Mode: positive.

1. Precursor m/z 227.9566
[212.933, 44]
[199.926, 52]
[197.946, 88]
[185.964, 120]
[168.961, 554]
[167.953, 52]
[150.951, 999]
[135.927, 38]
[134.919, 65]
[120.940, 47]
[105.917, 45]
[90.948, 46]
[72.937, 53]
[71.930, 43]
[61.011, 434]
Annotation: Likely inorganic or metal-containing ion. Confidence 0.80. Retention 0.3 min.

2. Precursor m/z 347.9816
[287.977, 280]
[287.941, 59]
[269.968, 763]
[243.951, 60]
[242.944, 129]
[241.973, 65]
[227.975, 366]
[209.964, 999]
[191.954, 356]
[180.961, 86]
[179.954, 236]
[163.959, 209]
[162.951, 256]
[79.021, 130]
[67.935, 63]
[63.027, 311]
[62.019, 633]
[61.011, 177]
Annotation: Likely inorganic or metal-containing ion. Confidence 0.80. Retention 0.3 min.

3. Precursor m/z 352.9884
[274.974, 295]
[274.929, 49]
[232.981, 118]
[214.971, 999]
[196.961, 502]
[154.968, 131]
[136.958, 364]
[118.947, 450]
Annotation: Likely inorganic or metal-containing ion. Confidence 0.80. Retention 0.3 min.

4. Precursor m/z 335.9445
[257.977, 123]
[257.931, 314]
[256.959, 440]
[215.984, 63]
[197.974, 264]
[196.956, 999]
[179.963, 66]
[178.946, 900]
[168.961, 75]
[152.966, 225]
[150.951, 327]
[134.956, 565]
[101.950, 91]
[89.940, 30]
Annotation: Likely inorganic or metal-containing ion. Confidence 0.80. Retention 0.3 min.

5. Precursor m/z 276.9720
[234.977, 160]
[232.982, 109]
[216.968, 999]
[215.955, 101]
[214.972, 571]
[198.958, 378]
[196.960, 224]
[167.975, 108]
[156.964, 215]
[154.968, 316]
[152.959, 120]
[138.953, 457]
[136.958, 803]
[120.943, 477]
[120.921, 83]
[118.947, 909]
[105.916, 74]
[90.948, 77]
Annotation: Likely inorganic or metal-containing ion. Confidence 0.80. Retention 0.3 min.

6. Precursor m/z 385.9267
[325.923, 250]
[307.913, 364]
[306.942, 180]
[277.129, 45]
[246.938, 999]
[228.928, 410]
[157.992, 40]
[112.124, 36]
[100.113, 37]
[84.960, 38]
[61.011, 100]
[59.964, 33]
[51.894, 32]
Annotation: Likely inorganic or metal-containing ion. Confidence 0.80. Retention 0.3 min.

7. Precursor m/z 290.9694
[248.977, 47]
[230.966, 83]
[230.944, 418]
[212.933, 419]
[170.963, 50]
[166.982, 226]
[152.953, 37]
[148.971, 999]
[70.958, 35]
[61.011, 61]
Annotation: Likely inorganic or metal-containing ion. Confidence 0.80. Retention 0.3 min.

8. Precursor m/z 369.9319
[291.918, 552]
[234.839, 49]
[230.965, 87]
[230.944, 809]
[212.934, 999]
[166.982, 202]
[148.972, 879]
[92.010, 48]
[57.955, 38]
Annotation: Likely inorganic or metal-containing ion. Confidence 0.80. Retention 0.3 min.

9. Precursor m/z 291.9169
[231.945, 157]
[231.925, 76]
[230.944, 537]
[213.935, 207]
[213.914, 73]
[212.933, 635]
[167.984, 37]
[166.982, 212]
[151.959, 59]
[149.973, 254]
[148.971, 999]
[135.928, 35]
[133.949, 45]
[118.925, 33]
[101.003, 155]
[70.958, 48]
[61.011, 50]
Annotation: Likely inorganic or metal-containing ion. Confidence 0.80. Retention 0.3 min.

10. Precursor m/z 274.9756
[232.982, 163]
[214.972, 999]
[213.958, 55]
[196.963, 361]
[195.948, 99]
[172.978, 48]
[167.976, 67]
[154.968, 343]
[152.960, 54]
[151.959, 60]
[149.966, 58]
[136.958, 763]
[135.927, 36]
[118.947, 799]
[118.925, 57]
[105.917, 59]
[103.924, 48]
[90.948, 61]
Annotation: Likely inorganic or metal-containing ion. Confidence 0.80. Retention 0.4 min.

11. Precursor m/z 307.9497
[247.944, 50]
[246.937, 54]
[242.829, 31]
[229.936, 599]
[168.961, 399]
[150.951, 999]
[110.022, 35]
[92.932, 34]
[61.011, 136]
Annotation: Likely inorganic or metal-containing ion. Confidence 0.80. Retention 0.4 min.

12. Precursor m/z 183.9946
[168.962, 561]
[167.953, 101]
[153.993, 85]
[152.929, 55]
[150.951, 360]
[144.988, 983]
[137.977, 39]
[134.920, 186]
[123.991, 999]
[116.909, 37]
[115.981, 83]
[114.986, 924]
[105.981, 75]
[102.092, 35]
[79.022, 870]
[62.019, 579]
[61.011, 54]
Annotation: Likely inorganic or metal-containing ion. Confidence 0.80. Retention 0.6 min.

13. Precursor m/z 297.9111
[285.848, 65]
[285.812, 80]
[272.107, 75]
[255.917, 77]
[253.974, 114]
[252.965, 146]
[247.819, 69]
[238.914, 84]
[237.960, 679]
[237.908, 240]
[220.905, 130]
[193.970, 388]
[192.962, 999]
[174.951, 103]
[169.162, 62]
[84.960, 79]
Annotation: Likely inorganic or metal-containing ion. Confidence 0.80. Retention 0.7 min.

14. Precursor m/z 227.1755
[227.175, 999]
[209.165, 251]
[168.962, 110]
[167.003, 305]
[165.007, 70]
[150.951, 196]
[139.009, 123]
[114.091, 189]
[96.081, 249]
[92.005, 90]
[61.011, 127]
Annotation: Ion formula C12H23N2O2+; adduct and structure open. Retention 0.8 min.

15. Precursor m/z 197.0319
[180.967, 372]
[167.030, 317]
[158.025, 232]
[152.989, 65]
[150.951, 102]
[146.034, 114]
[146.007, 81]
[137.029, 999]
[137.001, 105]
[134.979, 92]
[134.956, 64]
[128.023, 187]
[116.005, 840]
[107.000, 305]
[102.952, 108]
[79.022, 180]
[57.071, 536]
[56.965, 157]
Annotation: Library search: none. Formula: undetermined. Retention 0.9 min.

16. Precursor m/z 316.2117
[316.212, 595] C16H30NO5+ (precursor)
[224.018, 53]
[177.210, 52]
[165.176, 47]
[123.117, 225] C9H15+
[115.039, 77] C5H7O3+
[102.091, 999] C5H12NO+
[81.070, 64] C6H9+
[62.061, 45] C2H8NO+
Annotation: C16H30NO5+; most likely C16H29NO5 as [M+H]+. No structure assigned. Confidence 0.89. Retention 1.0 min.
Possible structures for C16H29NO5 [M+H]+ (probability): COC(=O)CCC(=O)OCCN1C(C)(C)CC(O)CC1(C)C: 0.11 | CC1(C)CC(OC(=O)CCCC(=O)O)CC(C)(C)N1CCO (in silico): 0.03 | COC(=O)CCC(=O)OC1CC(C)(C)N(CCO)C(C)(C)C1 (in silico): 0.03 | something else: 0.83

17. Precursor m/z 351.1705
[351.170, 999] C21H23N2O3+ (precursor)
[309.159, 64] C19H21N2O2+ (loss of C2H2O)
[291.938, 41]
[273.926, 115]
[212.945, 36]
[203.939, 52]
[180.102, 65] C10H14NO2+
[178.086, 184] C10H12NO2+
[172.076, 34] C11H10NO+
[161.878, 33]
[136.076, 77] C8H10NO+
[130.065, 40] C9H8N+
[79.022, 75]
[75.900, 37]
[69.050, 28]
Annotation: Tentative composition C21H23N2O3+. Confidence 0.68. Retention 1.4 min.

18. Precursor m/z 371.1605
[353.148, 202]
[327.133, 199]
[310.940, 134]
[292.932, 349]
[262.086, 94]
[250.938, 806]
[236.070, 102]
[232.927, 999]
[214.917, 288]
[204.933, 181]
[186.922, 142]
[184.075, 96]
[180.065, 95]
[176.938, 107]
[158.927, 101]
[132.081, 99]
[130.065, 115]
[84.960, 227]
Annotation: Tentative composition C20H23N2O5+. This scan alone may not settle the call. Much of the strong signal is not assigned to this ion. Retention 1.7 min.

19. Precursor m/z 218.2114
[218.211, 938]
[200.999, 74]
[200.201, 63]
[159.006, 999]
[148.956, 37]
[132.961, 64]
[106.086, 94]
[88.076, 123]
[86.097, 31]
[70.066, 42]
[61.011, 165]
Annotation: Ion formula C12H28NO2+; adduct and structure open. Much of the strong signal is not assigned to this ion. Retention 2.0 min.

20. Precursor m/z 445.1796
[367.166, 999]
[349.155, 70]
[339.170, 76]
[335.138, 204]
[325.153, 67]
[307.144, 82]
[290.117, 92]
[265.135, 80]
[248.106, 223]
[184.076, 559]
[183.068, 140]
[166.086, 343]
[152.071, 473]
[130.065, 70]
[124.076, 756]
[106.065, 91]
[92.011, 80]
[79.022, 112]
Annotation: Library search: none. Tentative formulas, best first: C23H29N2O5S+ (97% of fragment height). The first would be C23H28N2O5S as [M+H]+. If C23H29N2O5S+: fragments: 367.166 C21H23N2O4+, 349.155 C21H21N2O3+, 339.170 C20H23N2O3+, 335.138 C20H19N2O3+, 307.144 C19H19N2O2+, 290.117 C19H16NO2+, 265.135 C14H21N2OS+, 248.106 C17H14NO+, 184.076 C12H10NO+, 183.068 C6H15O4S+, 166.086 C9H12NO2+, 152.071 C8H10NO2+, 130.065 C9H8N+, 124.076 C7H10NO+, 106.065 C7H8N+, 79.022 C2H7OS+. Retention 2.5 min.

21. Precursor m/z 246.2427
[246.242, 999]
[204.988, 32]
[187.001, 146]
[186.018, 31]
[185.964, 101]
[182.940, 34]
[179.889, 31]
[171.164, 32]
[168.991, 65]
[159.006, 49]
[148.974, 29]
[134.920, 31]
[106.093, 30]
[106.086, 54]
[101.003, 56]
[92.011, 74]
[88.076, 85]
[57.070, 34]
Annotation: Tentative composition C14H32NO2+. Retention 2.8 min.

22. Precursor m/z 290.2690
[290.268, 999] C16H36NO3+ (precursor)
[242.247, 408] C15H32NO+ (loss of CH4O2)
[193.141, 52]
[122.081, 53] C4H12NO3+
[101.933, 48]
[88.076, 151] C4H10NO+
[74.061, 153] C3H8NO+
[58.066, 52] C3H8N+
[58.021, 57]
[56.050, 56] C3H6N+
Annotation: C16H36NO3+; most likely C16H35NO3 as [M+H]+. No structure assigned. Confidence 0.86. Retention 3.5 min.
Possible structures for C16H35NO3 [M+H]+ (probability): N,N-bis(2-hydroxyethyl)dodecan-1-amine oxide, CCCCCCCCCCCC[N+]([O-])(CCO)CCO: 0.49 | something else: 0.51

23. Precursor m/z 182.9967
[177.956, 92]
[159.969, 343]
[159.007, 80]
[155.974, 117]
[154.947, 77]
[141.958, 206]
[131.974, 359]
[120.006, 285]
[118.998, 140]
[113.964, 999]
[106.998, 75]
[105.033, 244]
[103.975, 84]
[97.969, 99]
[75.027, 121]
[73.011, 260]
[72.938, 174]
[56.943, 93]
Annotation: Probably not a sample metabolite as such: iron adduct ion, FeC4H7N4O+. Confidence 0.77. Retention 3.6 min.

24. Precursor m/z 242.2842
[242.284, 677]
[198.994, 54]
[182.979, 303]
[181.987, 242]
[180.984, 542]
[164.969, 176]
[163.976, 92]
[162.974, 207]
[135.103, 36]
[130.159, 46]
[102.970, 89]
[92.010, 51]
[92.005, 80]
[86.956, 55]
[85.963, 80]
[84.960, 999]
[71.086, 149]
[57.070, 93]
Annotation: Ion formula C16H36N+; adduct and structure open. Much of the strong signal is not assigned to this ion. Retention 3.6 min.

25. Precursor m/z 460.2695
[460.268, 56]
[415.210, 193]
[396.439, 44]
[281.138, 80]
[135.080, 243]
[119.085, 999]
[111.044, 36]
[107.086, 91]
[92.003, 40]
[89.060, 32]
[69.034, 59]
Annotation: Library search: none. Tentative formulas, best first: C26H38NO6+ (85% of fragment height). If C26H38NO6+: fragments: 415.210 C24H31O6+, 281.138 C15H21O5+, 135.080 C9H11O+, 119.085 C9H11+, 107.086 C8H11+, 69.034 C4H5O+. Losses from the precursor: C2H7N to 415.210. Retention 3.8 min.

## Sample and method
Instrument: LTQ Orbitrap
Run type: standard
Material: pure plant-isolated natural compound
Method: positive mode, LTQ Orbitrap
Project: MSMS-Chooser-[PF017811-01]
